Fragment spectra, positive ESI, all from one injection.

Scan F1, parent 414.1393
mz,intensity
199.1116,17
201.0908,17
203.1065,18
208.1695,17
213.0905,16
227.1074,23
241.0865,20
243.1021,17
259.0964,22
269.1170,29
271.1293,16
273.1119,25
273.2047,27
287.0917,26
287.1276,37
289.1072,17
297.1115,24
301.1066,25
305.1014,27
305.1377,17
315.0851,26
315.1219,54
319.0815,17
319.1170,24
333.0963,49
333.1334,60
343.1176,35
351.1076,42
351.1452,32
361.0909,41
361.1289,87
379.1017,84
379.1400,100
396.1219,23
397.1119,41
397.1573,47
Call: Likely formula C18H20O10 ([M+NH4]+, ion C18H24NO10+). Estimated probability 0.90. tR 211 s.
Peak formulas, by exact mass: 397.1119: C18H21O10+ | 379.1017: C18H19O9+ | 361.0909: C18H17O8+ | 351.1076: C17H19O8+ | 333.0963: C17H17O7+ | 319.1170: C17H19O6+ | 319.0815: C16H15O7+ | 315.0851: C17H15O6+ | 305.1377: C17H21O5+ | 305.1014: C16H17O6+ | 301.1066: C17H17O5+ | 289.1072: C16H17O5+ | 287.1276: C17H19O4+ | 287.0917: C16H15O5+ | 273.1119: C16H17O4+ | 269.1170: C17H17O3+ | 259.0964: C15H15O4+ | 243.1021: C15H15O3+ | 241.0865: C15H13O3+ | 227.1074: C15H15O2+ | 213.0905: C14H13O2+ | 203.1065: C13H15O2+ | 201.0908: C13H13O2+ | 199.1116: C14H15O+

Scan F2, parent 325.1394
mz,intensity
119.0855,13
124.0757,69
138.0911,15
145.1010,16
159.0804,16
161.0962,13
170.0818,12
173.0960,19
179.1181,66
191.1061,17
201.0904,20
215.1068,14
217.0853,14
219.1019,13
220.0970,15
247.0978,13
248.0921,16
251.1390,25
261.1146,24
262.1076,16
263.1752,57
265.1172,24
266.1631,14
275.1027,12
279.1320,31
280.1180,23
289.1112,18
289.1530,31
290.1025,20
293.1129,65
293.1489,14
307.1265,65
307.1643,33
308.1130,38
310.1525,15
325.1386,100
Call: Likely formula C15H20N2O6 ([M+H]+, ion C15H21N2O6+). This scan alone may not settle the call. Estimated probability 0.80. tR 212 s.
Peak formulas, by exact mass: 325.1386: precursor | 308.1130: C15H18NO6+ | 293.1129: C14H17N2O5+ | 290.1025: C15H16NO5+ | 280.1180: C14H18NO5+ | 275.1027: C14H15N2O4+ | 265.1172: C13H17N2O4+ | 262.1076: C14H16NO4+ | 251.1390: C13H19N2O3+ | 248.0921: C13H14NO4+ | 220.0970: C12H14NO3+ | 219.1019: C13H15O3+ | 217.0853: C13H13O3+ | 215.1068: C14H15O2+ | 201.0904: C13H13O2+ | 191.1061: C12H15O2+ | 179.1181: C10H15N2O+ | 173.0960: C12H13O+ | 170.0818: C8H12NO3+ | 161.0962: C11H13O+ | 159.0804: C11H11O+ | 145.1010: C11H13+ | 138.0911: C8H12NO+ | 124.0757: C7H10NO+ | 119.0855: C9H11+

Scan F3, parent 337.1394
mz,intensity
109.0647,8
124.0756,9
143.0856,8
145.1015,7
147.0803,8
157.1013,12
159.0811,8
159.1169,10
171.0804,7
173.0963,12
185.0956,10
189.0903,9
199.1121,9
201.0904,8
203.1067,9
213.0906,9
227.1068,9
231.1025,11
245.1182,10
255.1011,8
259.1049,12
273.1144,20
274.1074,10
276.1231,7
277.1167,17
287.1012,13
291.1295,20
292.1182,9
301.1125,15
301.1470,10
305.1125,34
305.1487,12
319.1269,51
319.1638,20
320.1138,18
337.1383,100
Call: Ion formula C16H21N2O6+; adduct and structure open. This scan alone may not settle the call. Estimated probability 0.92. tR 213 s.
Peak formulas, by exact mass: 337.1383: precursor | 320.1138: C16H18NO6+ | 305.1125: C15H17N2O5+ | 292.1182: C15H18NO5+ | 276.1231: C15H18NO4+ | 274.1074: C15H16NO4+ | 259.1049: C11H17NO6+• | 245.1182: C15H17O3+ | 231.1025: C14H15O3+ | 227.1068: C15H15O2+ | 213.0906: C14H13O2+ | 203.1067: C13H15O2+ | 201.0904: C13H13O2+ | 199.1121: C14H15O+ | 189.0903: C12H13O2+ | 185.0956: C13H13O+ | 173.0963: C12H13O+ | 171.0804: C12H11O+ | 159.1169: C12H15+ | 159.0811: C11H11O+ | 157.1013: C12H13+ | 147.0803: C10H11O+ | 145.1015: C11H13+ | 143.0856: C11H11+ | 124.0756: C7H10NO+ | 109.0647: C7H9O+

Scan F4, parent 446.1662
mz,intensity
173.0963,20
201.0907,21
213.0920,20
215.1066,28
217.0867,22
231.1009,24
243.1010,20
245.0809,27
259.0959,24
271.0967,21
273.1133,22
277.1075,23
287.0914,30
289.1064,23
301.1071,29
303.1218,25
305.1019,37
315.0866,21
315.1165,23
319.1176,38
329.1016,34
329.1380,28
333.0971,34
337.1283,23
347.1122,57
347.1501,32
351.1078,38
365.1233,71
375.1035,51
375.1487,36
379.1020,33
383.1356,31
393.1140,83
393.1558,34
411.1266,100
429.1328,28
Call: Ion formula C19H28NO11+; adduct and structure open. Estimated probability 0.95. tR 215 s.
Peak formulas, by exact mass: 383.1356: C18H23O9+ | 379.1020: C18H19O9+ | 365.1233: C18H21O8+ | 351.1078: C17H19O8+ | 347.1122: C18H19O7+ | 337.1283: C17H21O7+ | 333.0971: C17H17O7+ | 329.1016: C18H17O6+ | 319.1176: C17H19O6+ | 315.0866: C17H15O6+ | 305.1019: C16H17O6+ | 303.1218: C17H19O5+ | 301.1071: C17H17O5+ | 289.1064: C16H17O5+ | 287.0914: C16H15O5+ | 277.1075: C15H17O5+ | 273.1133: C16H17O4+ | 271.0967: C16H15O4+ | 245.0809: C14H13O4+ | 243.1010: C15H15O3+ | 231.1009: C14H15O3+ | 217.0867: C13H13O3+ | 215.1066: C14H15O2+ | 213.0920: C14H13O2+ | 201.0907: C13H13O2+ | 173.0963: C12H13O+

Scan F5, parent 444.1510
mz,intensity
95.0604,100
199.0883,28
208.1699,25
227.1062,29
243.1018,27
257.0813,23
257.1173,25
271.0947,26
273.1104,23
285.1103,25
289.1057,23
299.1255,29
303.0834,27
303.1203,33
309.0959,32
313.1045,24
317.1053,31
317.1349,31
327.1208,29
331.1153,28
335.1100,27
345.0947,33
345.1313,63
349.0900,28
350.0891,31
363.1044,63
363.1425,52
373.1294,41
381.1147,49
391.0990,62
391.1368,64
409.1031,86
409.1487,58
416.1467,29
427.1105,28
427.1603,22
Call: Ion formula C19H26NO11+; adduct and structure open. This scan alone may not settle the call. tR 218 s.

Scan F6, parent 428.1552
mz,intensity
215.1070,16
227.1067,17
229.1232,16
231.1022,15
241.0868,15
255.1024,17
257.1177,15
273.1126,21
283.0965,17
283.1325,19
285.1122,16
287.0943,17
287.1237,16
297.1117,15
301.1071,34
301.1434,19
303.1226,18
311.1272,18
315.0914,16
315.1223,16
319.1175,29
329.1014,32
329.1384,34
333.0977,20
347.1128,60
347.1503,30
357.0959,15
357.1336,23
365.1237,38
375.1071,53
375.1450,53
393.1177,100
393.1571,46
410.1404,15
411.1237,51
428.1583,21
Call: Likely formula C19H22O10 ([M+NH4]+, ion C19H26NO10+). Estimated probability 0.89. tR 220 s.
Peak formulas, by exact mass: 428.1583: precursor | 393.1177: C19H21O9+ | 375.1071: C19H19O8+ | 365.1237: C18H21O8+ | 357.0959: C19H17O7+ | 347.1128: C18H19O7+ | 333.0977: C17H17O7+ | 329.1014: C18H17O6+ | 319.1175: C17H19O6+ | 315.1223: C18H19O5+ | 303.1226: C17H19O5+ | 301.1434: C18H21O4+ | 301.1071: C17H17O5+ | 297.1117: C18H17O4+ | 285.1122: C17H17O4+ | 283.1325: C18H19O3+ | 283.0965: C17H15O4+ | 273.1126: C16H17O4+ | 257.1177: C16H17O3+ | 255.1024: C16H15O3+ | 231.1022: C14H15O3+ | 229.1232: C15H17O2+ | 227.1067: C15H15O2+ | 215.1070: C14H15O2+

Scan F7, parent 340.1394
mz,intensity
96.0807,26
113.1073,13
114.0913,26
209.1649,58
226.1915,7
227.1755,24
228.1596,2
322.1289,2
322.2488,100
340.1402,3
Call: Ion formula C16H22NO7+; adduct and structure open. This scan alone may not settle the call. Much of the strong signal is not assigned to this ion. tR 222 s.

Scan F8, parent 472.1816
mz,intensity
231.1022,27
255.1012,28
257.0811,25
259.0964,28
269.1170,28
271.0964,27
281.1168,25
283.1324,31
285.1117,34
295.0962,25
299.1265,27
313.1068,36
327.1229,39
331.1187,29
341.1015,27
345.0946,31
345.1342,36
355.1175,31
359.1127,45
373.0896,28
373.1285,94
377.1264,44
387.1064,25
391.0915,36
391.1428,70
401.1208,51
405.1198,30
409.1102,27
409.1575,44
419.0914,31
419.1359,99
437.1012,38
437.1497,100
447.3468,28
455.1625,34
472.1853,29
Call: Ion formula C21H30NO11+; adduct and structure open. Estimated probability 1.00. tR 222 s.
Peak formulas, by exact mass: 472.1853: precursor | 409.1575: C16H27NO11+• | 405.1198: C20H21O9+ | 387.1064: C20H19O8+ | 373.1285: C20H21O7+ | 359.1127: C19H19O7+ | 355.1175: C20H19O6+ | 345.1342: C19H21O6+ | 341.1015: C19H17O6+ | 331.1187: C18H19O6+ | 327.1229: C19H19O5+ | 313.1068: C18H17O5+ | 295.0962: C18H15O4+ | 283.1324: C18H19O3+ | 281.1168: C18H17O3+ | 259.0964: C15H15O4+ | 257.0811: C15H13O4+ | 255.1012: C16H15O3+ | 231.1022: C14H15O3+

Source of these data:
Source given for the study: environmental samples
Mass spectrometer: Q Exactive
Preparation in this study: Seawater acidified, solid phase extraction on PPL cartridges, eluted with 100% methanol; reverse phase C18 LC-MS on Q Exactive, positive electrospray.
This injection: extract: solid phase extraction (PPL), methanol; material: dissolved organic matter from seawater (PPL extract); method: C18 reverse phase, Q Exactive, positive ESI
Study: Lab ETNP 2017 and 2018
